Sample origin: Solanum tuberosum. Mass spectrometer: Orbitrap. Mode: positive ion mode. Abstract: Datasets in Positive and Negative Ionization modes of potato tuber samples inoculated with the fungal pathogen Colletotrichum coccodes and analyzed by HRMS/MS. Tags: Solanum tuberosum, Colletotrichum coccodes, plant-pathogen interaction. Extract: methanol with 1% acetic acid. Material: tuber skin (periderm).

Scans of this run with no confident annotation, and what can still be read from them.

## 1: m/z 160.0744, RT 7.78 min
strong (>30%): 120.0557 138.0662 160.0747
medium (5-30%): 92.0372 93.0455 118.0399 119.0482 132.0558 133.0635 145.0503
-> Precursor loses HCN to 133.0635. By mass alone: 132.0558 C7H6N3+, 120.0557 C6H6N3+, 118.0399 C6H4N3+.

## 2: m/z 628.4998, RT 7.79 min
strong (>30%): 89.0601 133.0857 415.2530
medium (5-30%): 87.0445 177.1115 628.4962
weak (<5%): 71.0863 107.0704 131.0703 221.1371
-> [M+NH4]+ of C32H66O10; a weak lead is CCCCCCCCCCCCCCOCCOCCOCCOCCOCCOCCOCCOCCOCCO or something close to it. Class: Organooxygen compounds. Confidence 0.65.
Assigned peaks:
- 87.0445 = C4H7O2+
- 89.0601 = C4H9O2+
- 107.0704 = C4H11O3+
- 133.0857 = C6H13O3+
- 177.1115 = C8H17O4+
- 415.2530 = C18H39O10+
- 628.4962 = C32H70NO10+ precursor
Ranked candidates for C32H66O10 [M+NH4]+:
- CCCCCCCCCCCCCCOCCOCCOCCOCCOCCOCCOCCOCCOCCO (65%)
- other (35%)

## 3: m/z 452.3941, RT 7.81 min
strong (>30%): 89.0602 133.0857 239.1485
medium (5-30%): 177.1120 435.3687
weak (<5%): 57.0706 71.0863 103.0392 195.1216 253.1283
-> Likely CCCCCCCCCCCCCCOCCOCCOCCOCCOCCO or a close isomer (C24H50O6, [M+NH4]+). Class: Organooxygen compounds. Confidence 0.75.
Assigned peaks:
- 57.0706 = C4H9+
- 103.0392 = C4H7O3+
- 239.1485 = C10H23O6+
- 435.3687 = C24H51O6+ (loss of NH3)
Ranked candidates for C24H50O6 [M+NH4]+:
- CCCCCCCCCCCCCCOCCOCCOCCOCCOCCO (75%)
- other (25%)

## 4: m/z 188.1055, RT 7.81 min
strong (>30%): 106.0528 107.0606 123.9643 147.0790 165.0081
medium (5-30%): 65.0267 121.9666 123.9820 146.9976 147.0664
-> Unassigned.

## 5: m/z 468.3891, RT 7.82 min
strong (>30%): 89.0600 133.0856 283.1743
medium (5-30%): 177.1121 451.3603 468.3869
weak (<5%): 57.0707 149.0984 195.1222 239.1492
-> Ion C24H54NO7+, likely [M+NH4]+ of C24H50O7; structure open. Class: Organooxygen compounds. Confidence 0.84.
Assigned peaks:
- 239.1492 = C10H23O6+
- 283.1743 = C12H27O7+
- 468.3869 = C24H54NO7+ precursor
Ranked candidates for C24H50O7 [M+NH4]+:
- Hexaethylene glycol monododecyl ether, CCCCCCCCCCCCOCCOCCOCCOCCOCCOCCO (38%)
- CCCCCCCCCCC(C)OCCOCCOCCOCCOCCOCCO (in silico) (5%)
- other (57%)

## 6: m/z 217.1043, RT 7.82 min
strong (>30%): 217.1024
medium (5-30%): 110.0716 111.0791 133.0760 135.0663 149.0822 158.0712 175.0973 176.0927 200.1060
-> By mass alone: 133.0760 C8H9N2+.

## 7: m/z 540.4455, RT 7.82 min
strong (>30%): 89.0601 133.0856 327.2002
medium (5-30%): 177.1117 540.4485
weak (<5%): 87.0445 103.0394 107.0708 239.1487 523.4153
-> [M+NH4]+ of C28H58O8; a weak lead is CCCCCCCCCCCCCCOCCOCCOCCOCCOCCOCCOCCO or something close to it. Class: Organooxygen compounds. Confidence 0.61.
Assigned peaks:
- 87.0445 = C4H7O2+
- 327.2002 = C14H31O8+
- 540.4485 = C28H62NO8+ precursor
Ranked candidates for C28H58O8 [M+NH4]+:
- CCCCCCCCCCCCCCOCCOCCOCCOCCOCCOCCOCCO (61%)
- other (39%)

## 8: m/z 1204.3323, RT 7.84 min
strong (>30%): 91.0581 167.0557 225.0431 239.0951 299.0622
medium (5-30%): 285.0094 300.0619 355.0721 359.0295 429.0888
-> Reads as siloxane background ion. Confidence 0.95.
